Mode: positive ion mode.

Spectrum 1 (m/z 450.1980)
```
362.145;100 C19H24NO4S+ loss of C4H8O2
266.048;62 C12H12NO4S+
290.123;61 C16H20NO2S+
408.149;46 C20H26NO6S+ loss of C3H6
280.066;40 C13H14NO4S+
292.066;32 C14H14NO4S+
336.127;31
240.034;25 C10H10NO4S+
363.149;21
344.137;20
361.138;12
267.051;12
316.141;12
364.145;11
```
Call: Ion formula probably C23H32NO6S+. Elutes at 338 s.

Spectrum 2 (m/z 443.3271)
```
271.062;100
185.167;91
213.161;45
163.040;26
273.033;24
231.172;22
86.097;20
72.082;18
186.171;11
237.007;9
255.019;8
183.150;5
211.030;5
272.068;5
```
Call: Fragments with one fitting formula: 86.097 C5H12N+, 72.082 C4H10N+. Possible markers: 86.097 (leucine or isoleucine immonium). Elutes at 237 s.

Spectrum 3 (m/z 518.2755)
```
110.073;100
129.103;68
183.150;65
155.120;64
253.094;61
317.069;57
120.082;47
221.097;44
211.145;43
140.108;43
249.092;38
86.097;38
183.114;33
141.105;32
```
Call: Fragments with one fitting formula: 120.082 C8H10N+, 86.097 C5H12N+. Possible markers: 120.082 (phenylalanine immonium), 86.097 (leucine or isoleucine immonium). Elutes at 248 s.

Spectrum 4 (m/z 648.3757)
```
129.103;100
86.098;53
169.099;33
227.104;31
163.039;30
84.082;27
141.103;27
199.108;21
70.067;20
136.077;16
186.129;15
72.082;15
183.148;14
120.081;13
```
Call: Fragments with one fitting formula: 86.098 C5H12N+, 84.082 C5H10N+, 72.082 C4H10N+. Possible markers: 86.098 (leucine or isoleucine immonium), 84.082 (lysine or pipecolate immonium). Elutes at 236 s.

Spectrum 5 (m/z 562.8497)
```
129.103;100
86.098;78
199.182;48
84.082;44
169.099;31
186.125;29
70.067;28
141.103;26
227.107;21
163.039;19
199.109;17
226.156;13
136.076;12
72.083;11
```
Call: Fragments with one fitting formula: 86.098 C5H12N+, 84.082 C5H10N+. Possible markers: 86.098 (leucine or isoleucine immonium), 84.082 (lysine or pipecolate immonium). Elutes at 235 s.

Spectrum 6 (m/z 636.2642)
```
308.093;100
283.172;91
179.050;87
636.266;82 C30H42N3O10S+ precursor
177.034;72
561.231;36 C28H37N2O8S+ loss of C2H5NO2
145.062;26 C5H9N2O3+
233.061;24
284.177;22
162.023;20 C5H8NO3S+
130.051;14 C5H8NO3+
507.219;14 C25H35N2O7S+
231.046;14
317.156;13
```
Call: Ion formula probably C30H42N3O10S+. Class: Carboxylic acids and derivatives. Elutes at 278 s.

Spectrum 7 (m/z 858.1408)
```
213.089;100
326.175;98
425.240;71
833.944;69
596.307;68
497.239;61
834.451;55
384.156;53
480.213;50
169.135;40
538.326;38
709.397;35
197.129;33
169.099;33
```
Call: No annotation. Elutes at 255 s.

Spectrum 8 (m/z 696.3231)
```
177.034;100
308.092;42
179.050;39
306.078;26
285.187;25
592.275;15
696.325;13 C33H50N3O11S+ precursor
317.160;12
130.051;10 C5H8NO3+
231.045;9
288.067;8
162.024;7 C5H8NO3S+
233.059;7
463.229;6
```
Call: Ion C33H50N3O11S+, likely [M+H]+ of C33H49N3O11S; structure open. Elutes at 288 s.

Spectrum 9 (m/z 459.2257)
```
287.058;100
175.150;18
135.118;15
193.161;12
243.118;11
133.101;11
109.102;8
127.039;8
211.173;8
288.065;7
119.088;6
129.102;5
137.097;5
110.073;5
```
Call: Composition C22H35O10+; not identified further. This scan alone may not settle the call. Much of the strong signal is not assigned to this ion. Elutes at 248 s.

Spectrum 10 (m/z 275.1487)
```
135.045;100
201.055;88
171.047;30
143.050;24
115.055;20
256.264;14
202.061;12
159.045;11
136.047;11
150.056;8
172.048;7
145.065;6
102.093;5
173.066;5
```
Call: Fragments with one fitting formula: 115.055 C9H7+, 102.093 C5H12NO+. Elutes at 336 s.

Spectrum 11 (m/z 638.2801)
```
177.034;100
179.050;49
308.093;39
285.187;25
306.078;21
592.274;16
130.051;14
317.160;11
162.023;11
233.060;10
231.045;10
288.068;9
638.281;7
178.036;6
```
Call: Mass differences fit CH2O2 to 592.274. Fragments with one fitting formula: 130.051 C5H8NO3+. Candidate ion formulas, none certain: C26H44N3O15+ (97% of fragment height). Elutes at 282 s.

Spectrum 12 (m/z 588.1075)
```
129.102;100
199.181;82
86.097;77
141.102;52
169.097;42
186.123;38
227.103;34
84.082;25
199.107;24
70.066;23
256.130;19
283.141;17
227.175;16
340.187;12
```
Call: Fragments with one fitting formula: 86.097 C5H12N+, 84.082 C5H10N+, 70.066 C4H8N+. Possible markers: 86.097 (leucine or isoleucine immonium), 84.082 (lysine or pipecolate immonium), 70.066 (proline immonium). Elutes at 233 s.

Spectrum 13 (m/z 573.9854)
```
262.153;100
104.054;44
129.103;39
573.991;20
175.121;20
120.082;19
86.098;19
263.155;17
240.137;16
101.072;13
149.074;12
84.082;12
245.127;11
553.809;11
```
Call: Fragments with one fitting formula: 120.082 C8H10N+, 101.072 C4H9N2O+, 86.098 C5H12N+, 84.082 C5H10N+. Possible markers: 120.082 (phenylalanine immonium), 86.098 (leucine or isoleucine immonium). Elutes at 243 s.

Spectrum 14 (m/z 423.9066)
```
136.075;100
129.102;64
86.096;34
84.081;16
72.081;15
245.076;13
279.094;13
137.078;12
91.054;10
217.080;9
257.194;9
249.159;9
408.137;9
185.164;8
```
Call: Fragments with one fitting formula: 86.096 C5H12N+, 84.081 C5H10N+, 72.081 C4H10N+. Possible markers: 86.096 (leucine or isoleucine immonium), 84.081 (lysine or pipecolate immonium). Elutes at 231 s.

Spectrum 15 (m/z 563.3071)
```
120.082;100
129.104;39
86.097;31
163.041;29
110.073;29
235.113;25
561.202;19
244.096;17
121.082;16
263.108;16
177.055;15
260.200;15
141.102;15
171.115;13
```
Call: Fragments with one fitting formula: 129.104 C6H13N2O+, 120.082 C8H10N+, 86.097 C5H12N+. Possible markers: 120.082 (phenylalanine immonium), 86.097 (leucine or isoleucine immonium). Elutes at 240 s.

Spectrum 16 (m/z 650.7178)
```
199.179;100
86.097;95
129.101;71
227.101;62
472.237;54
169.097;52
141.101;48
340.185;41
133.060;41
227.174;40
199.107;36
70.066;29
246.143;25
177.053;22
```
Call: Fragments with one fitting formula: 86.097 C5H12N+, 70.066 C4H8N+. Possible markers: 86.097 (leucine or isoleucine immonium), 70.066 (proline immonium). Elutes at 232 s.

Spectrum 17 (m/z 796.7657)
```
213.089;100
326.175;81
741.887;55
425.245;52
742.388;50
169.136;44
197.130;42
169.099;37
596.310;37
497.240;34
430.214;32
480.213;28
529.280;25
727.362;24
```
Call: Not annotated. Elutes at 249 s.

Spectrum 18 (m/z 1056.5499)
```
378.206;100
197.130;39
465.239;30
379.209;24
169.134;19
1056.548;17 C50H83NNaO21+ precursor
281.153;10 C17H22NaO2+
466.240;8
589.266;7
607.277;7
284.163;7 C16H23NNaO2+
867.445;6
494.193;6
235.109;5 C15H16NaO+
```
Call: Tentatively Tomatine, CC1CCC2(NC1)OC1CC3C4CCC5CC(OC6OC(CO)C(OC7OC(CO)C(O)C(OC8OCC(O)C(O)C8O)C7OC7OC(CO)C(O)C(O)C7O)C(O)C6O)CCC5(C)C4CCC3(C)C1C2C or a related isomer (C50H83NO21, [M+Na]+). Another ion of the same compound would help confirm this. Elutes at 249 s.

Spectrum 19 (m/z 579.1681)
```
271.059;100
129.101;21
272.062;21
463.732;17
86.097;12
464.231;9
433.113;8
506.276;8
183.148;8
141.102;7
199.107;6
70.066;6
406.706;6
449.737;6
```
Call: Fragments with one fitting formula: 86.097 C5H12N+, 70.066 C4H8N+. Elutes at 230 s.

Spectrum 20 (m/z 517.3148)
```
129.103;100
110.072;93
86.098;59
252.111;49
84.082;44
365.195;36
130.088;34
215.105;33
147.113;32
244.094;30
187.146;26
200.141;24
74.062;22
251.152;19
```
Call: Fragments with one fitting formula: 147.113 C6H15N2O2+, 130.088 C6H12NO2+, 86.098 C5H12N+, 84.082 C5H10N+, 74.062 C3H8NO+. Possible markers: 86.098 (leucine or isoleucine immonium), 84.082 (lysine or pipecolate immonium). Candidate ion formulas, none certain: C25H45N2O9+ (100% of fragment height). Elutes at 243 s.

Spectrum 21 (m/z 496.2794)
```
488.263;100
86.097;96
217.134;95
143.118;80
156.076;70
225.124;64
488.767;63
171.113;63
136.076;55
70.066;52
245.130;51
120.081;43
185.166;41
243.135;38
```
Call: Fragments with one fitting formula: 120.081 C8H10N+, 86.097 C5H12N+, 70.066 C4H8N+. Possible markers: 120.081 (phenylalanine immonium), 86.097 (leucine or isoleucine immonium), 70.066 (proline immonium). Elutes at 233 s.

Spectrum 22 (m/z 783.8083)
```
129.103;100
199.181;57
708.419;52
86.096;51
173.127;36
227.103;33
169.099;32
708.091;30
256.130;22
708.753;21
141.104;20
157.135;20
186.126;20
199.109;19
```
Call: Fragments with one fitting formula: 141.104 C7H13N2O+, 86.096 C5H12N+. Possible markers: 86.096 (leucine or isoleucine immonium). Elutes at 234 s.

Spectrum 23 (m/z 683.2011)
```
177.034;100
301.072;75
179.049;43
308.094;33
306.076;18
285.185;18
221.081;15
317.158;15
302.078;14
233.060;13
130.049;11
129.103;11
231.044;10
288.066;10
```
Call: Candidate ion formulas, none certain: C38H32N2NaO9+ (97% of fragment height). Elutes at 279 s.

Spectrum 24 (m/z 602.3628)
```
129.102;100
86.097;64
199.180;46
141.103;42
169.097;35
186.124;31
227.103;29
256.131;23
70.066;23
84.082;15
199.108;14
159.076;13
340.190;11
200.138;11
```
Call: Fragments with one fitting formula: 86.097 C5H12N+, 84.082 C5H10N+, 70.066 C4H8N+. Possible markers: 86.097 (leucine or isoleucine immonium), 70.066 (proline immonium). Elutes at 233 s.

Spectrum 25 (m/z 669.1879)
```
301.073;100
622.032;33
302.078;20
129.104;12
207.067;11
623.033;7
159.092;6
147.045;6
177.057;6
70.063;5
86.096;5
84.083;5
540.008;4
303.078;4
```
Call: Fragments with one fitting formula: 159.092 C10H11N2+, 86.096 C5H12N+. Elutes at 256 s.

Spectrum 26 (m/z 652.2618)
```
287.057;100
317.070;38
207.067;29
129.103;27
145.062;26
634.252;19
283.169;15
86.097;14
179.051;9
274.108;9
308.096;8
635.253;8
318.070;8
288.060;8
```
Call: Mass differences fit H2O to 634.252. Fragments with one fitting formula: 86.097 C5H12N+. Elutes at 250 s.

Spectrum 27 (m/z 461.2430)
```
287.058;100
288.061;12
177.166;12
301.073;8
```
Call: Candidate ion formulas, none certain: C23H33N4O6+ (87% of fragment height). Elutes at 240 s.

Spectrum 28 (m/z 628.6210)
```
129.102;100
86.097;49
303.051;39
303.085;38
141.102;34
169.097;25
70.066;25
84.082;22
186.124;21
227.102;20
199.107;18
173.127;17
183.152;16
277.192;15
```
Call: Fragments with one fitting formula: 86.097 C5H12N+, 84.082 C5H10N+, 70.066 C4H8N+. Possible markers: 86.097 (leucine or isoleucine immonium), 84.082 (lysine or pipecolate immonium), 70.066 (proline immonium). Elutes at 234 s.

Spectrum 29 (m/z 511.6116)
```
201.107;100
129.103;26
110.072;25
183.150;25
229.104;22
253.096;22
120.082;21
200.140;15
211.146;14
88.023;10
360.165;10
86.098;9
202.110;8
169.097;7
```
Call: Fragments with one fitting formula: 120.082 C8H10N+, 86.098 C5H12N+. Possible markers: 120.082 (phenylalanine immonium). Elutes at 269 s.

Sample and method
Source given for the study: food metagenome
Mass spectrometer: maXis
Preparation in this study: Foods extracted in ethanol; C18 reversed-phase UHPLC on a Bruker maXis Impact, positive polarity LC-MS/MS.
This injection: method: C18 RP-UHPLC, positive mode, maXis Impact; extract: ethanol; material: food; dose: 10x dilution
Project: FOOD Project - Plate 1
